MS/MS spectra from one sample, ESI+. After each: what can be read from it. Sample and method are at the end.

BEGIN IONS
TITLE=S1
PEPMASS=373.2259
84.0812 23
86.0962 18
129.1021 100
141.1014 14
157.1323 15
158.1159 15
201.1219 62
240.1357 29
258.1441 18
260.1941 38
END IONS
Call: Low-mass fragments fit 129.1021 C6H13N2O+, 86.0962 C5H12N+, 84.0812 C5H10N+. RT = 179 s

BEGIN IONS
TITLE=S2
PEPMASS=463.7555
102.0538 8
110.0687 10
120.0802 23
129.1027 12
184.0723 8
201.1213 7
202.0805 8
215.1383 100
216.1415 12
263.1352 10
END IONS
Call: Low-mass fragments fit 120.0802 C8H10N+. RT = 180 s

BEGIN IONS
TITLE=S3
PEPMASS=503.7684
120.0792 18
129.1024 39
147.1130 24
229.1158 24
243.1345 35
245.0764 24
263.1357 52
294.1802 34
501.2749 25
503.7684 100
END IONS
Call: Low-mass fragments fit 147.1130 C6H15N2O2+, 129.1024 C6H13N2O+. RT = 180 s

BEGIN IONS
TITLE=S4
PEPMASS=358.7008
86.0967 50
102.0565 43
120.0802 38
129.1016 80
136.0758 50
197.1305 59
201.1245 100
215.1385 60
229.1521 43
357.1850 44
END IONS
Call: Low-mass fragments fit 136.0758 C8H10NO+, 120.0802 C8H10N+, 86.0967 C5H12N+. RT = 180 s

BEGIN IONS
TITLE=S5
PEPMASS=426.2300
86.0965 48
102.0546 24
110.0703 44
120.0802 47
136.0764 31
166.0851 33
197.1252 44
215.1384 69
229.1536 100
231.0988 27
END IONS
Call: Low-mass fragments fit 120.0802 C8H10N+, 102.0546 C4H8NO2+, 86.0965 C5H12N+. RT = 181 s

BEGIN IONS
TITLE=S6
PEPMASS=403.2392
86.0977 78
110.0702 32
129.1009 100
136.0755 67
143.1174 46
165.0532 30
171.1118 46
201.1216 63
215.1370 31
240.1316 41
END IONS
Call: Low-mass fragments fit 143.1174 C7H15N2O+, 136.0755 C8H10NO+. RT = 181 s

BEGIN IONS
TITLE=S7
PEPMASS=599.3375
129.1021 57 C6H13N2O+
155.0797 48 C5H9N5O+•
243.1342 28
268.1639 34
284.1261 100 C15H16N4O2+•
369.2109 65
397.2096 71 C20H31NO7+•
486.2576 46 C26H36N3O6+ (loss of CH11N3O3)
487.2512 26 C20H35N6O8+ (loss of C7H12O)
599.3358 39 C27H47N6O9+ precursor
END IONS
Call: C27H47N6O9+; most likely C27H46N6O9 as [M+H]+. No structure assigned. RT = 181 s

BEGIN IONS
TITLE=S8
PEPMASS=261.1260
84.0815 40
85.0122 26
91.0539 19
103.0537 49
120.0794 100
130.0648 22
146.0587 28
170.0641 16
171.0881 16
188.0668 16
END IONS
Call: Ion formula probably C11H21N2O3S+. This spectrum alone may not be enough to confirm it. RT = 181 s

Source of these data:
Sample origin: Homo sapiens
Acquired on: maXis
Preparation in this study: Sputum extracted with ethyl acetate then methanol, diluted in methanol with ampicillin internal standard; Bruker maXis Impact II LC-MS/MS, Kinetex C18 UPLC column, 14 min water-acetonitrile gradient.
Study design: Longitudinal sputum samples from six adults with cystic fibrosis were collected over about a year through stable periods, exacerbations and antibiotic treatment. The study examines how the microbiome and metabolome change over time and across disease states.
Extract: ethyl acetate and methanol
Clinical group: cystic fibrosis
Material: sputum
Method: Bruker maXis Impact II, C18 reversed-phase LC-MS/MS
Study: Longitudinal CF Sputum Samples
Keywords: Cystic Fibrosis
Accession: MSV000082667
